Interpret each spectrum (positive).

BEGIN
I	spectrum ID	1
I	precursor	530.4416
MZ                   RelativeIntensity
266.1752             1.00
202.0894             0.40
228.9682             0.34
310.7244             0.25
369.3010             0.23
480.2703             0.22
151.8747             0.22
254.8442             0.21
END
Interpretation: Ion formula probably C30H60NO6+. A better scan would help confirm this. Much of the strong signal is not assigned to this ion. RT 597 s. Collision energy 23.

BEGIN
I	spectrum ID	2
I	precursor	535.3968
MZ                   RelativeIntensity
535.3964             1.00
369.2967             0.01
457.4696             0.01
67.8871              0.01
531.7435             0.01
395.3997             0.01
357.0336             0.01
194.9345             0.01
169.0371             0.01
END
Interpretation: Ion formula probably C30H56NaO6+. Another ion of the same compound would help confirm this. RT 597 s. Collision energy 23.

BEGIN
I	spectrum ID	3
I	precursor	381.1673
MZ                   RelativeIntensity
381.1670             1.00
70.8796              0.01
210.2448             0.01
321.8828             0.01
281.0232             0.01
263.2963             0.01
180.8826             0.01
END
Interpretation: Ion formula probably C21H26NaO5+. Another ion of the same compound would help confirm this. RT 598 s. Collision energy 23.

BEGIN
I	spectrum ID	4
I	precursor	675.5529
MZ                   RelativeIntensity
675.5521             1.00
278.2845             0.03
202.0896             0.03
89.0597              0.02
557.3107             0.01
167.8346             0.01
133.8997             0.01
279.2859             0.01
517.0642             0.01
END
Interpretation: Composition C40H76NaO6+; not identified further. Another ion of the same compound would help confirm this. RT 599 s. Collision energy 23.

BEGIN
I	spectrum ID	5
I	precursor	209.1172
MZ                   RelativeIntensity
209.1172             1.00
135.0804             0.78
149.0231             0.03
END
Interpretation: Likely formula C12H16O3 ([M+H]+, ion C12H17O3+). RT 600 s. Collision energy 23.
Peaks: 135.0804 C9H11O+; 209.1172 C12H17O3+ precursor

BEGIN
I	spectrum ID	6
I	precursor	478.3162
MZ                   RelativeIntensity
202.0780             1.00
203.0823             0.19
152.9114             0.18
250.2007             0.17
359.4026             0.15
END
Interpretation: Ion formula probably C27H44NO6+. A better scan would help confirm this. RT 601 s. Collision energy 23.
Peaks: 202.0780 C16H10+•; 250.2007 C12H28NO4+

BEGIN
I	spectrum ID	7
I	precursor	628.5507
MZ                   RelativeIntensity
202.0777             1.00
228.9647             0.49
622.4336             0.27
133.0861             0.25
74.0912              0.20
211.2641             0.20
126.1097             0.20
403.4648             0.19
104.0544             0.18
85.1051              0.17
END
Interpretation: Ion formula probably C37H74NO6+. A better scan would help confirm this. Much of the strong signal is not assigned to this ion. RT 601 s. Collision energy 23.

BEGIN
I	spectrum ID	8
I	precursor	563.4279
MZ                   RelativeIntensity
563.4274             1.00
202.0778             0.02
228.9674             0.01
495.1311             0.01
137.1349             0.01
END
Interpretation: Composition C32H60NaO6+; not identified further. Another ion of the same compound would help confirm this. RT 602 s. Collision energy 23.

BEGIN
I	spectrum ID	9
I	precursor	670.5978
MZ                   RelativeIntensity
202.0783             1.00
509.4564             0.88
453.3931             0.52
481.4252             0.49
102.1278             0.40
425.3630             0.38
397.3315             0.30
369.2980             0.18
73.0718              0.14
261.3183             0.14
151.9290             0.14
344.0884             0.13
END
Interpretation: Composition C40H80NO6+; not identified further. Likely class: Glycerolipids. RT 603 s. Collision energy 23.
Peaks: 397.3315 C24H45O4+; 425.3630 C26H49O4+; 453.3931 C28H53O4+; 481.4252 C30H57O4+; 509.4564 C32H61O4+

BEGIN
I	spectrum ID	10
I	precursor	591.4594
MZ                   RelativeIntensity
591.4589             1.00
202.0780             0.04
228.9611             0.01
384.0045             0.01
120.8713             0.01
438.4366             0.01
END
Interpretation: Composition C34H64NaO6+; not identified further. Another ion of the same compound would help confirm this. RT 603 s. Collision energy 23.

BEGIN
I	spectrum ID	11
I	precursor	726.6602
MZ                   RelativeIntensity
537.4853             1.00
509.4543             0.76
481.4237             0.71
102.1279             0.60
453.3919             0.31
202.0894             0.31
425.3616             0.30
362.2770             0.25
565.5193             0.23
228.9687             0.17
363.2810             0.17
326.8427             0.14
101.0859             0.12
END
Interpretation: Composition C44H88NO6+; not identified further. RT 604 s. Collision energy 23.

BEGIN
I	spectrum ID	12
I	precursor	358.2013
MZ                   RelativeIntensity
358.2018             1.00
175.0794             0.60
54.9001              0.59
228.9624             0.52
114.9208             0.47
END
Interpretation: Ion formula probably C21H28NO4+. RT 604 s. Collision energy 23.

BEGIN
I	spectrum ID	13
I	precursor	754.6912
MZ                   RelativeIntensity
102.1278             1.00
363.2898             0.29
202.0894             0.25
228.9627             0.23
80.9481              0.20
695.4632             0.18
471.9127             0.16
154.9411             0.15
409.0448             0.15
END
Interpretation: Composition C46H92NO6+; not identified further. RT 605 s. Collision energy 23.

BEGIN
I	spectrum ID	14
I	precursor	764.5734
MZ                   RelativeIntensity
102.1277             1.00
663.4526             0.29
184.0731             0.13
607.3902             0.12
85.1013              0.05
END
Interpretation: Unknown. RT 605 s. Collision energy 23.

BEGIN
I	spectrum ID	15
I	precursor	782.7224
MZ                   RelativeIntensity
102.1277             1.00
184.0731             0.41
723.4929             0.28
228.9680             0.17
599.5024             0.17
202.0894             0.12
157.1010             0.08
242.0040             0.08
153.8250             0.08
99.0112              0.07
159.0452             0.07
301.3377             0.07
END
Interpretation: No annotation. RT 605 s. Collision energy 23.

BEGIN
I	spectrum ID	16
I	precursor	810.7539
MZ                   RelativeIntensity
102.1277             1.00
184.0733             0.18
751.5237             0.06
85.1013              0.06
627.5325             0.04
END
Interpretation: Ion formula probably C50H100NO6+. RT 605 s. Collision energy 23.
Peaks: 85.1013 C6H13+; 184.0733 C9H12O4+•

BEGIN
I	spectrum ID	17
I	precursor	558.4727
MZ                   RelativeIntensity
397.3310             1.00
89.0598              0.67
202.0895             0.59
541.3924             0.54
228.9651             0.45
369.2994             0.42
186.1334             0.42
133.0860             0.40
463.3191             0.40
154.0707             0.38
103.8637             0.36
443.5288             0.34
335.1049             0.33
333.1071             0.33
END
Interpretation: Composition C32H64NO6+; not identified further. Much of the strong signal is not assigned to this ion. RT 606 s. Collision energy 23.

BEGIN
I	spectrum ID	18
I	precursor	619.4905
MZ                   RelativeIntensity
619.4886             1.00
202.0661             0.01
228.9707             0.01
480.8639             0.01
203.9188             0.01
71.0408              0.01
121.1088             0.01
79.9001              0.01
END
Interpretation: Composition C36H68NaO6+; not identified further. Another ion of the same compound would help confirm this. RT 606 s. Collision energy 23.

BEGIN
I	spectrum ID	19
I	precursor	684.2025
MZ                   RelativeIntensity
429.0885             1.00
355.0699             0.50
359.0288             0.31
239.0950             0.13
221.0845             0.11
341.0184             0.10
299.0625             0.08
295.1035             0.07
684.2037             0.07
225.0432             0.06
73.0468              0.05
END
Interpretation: Likely siloxane background ion. RT 607 s. Collision energy 23.

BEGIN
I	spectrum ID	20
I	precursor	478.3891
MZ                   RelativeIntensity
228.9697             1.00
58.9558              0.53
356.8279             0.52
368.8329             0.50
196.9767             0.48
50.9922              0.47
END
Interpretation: Ion formula probably C29H52NO4+. A better scan would help confirm this. Much of the strong signal is not assigned to this ion. The spectrum may be mixed. RT 607 s. Collision energy 23.

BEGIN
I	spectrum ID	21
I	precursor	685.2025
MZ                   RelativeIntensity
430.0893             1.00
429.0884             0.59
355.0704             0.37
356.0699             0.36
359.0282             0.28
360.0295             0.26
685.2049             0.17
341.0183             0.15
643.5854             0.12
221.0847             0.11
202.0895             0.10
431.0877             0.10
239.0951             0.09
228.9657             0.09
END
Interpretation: Likely siloxane background ion. The spectrum may be mixed. RT 607 s. Collision energy 23.

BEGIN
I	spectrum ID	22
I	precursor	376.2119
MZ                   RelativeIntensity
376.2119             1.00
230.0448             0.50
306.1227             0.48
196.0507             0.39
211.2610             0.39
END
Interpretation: Ion formula probably C21H30NO5+. A better scan would help confirm this. RT 608 s. Collision energy 23.

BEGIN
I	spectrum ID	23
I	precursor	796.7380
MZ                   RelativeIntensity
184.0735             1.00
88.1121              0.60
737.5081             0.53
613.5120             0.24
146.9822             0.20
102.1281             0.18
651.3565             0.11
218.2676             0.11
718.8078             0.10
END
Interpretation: Unknown. RT 608 s. Collision energy 23.

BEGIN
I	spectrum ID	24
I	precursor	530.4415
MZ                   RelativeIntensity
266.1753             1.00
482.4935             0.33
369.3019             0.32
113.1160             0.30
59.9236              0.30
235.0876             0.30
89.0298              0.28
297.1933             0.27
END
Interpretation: Ion formula probably C30H60NO6+. A better scan would help confirm this. Much of the strong signal is not assigned to this ion. RT 609 s. Collision energy 23.

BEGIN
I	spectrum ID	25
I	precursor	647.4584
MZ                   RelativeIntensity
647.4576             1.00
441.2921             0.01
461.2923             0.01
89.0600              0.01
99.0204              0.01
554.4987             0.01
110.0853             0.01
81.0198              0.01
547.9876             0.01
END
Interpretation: Ion formula probably C42H64O3P+. A better scan would help confirm this. RT 609 s. Collision energy 23.

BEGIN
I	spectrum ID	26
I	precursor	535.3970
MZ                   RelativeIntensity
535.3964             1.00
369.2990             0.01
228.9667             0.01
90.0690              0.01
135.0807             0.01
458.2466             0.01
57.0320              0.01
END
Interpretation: Ion formula probably C30H56NaO6+. Another ion of the same compound would help confirm this. RT 610 s. Collision energy 23.

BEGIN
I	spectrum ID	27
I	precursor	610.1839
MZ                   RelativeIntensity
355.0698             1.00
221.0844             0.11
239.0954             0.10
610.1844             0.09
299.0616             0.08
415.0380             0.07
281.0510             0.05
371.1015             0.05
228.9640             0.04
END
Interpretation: Likely siloxane background ion. RT 610 s. Collision energy 23.

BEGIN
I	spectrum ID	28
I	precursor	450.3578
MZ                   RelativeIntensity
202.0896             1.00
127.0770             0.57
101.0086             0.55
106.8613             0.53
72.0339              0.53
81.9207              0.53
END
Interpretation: Ion formula probably C27H48NO4+. A better scan would help confirm this. Much of the strong signal is not assigned to this ion. RT 610 s. Collision energy 23.

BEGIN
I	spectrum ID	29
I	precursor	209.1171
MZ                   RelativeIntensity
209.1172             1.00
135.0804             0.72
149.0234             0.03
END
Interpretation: Likely formula C12H16O3 ([M+H]+, ion C12H17O3+). RT 611 s. Collision energy 23.
Peaks: 135.0804 C9H11O+; 209.1172 C12H17O3+ precursor

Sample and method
Organism or sample type: Homo sapiens
Acquired on: Thermo Orbitrap Exploris 240
Sample: time: 48 hours post infection; material: cultured fibroblast cells; strain: HFF-hTERT fibroblasts; treatment: HCMV infection (TB40/E-GFP); chromatography: Reversed phase; Phenomenex Kinetex C18 (100 x 2.1mm,2.6um)
Data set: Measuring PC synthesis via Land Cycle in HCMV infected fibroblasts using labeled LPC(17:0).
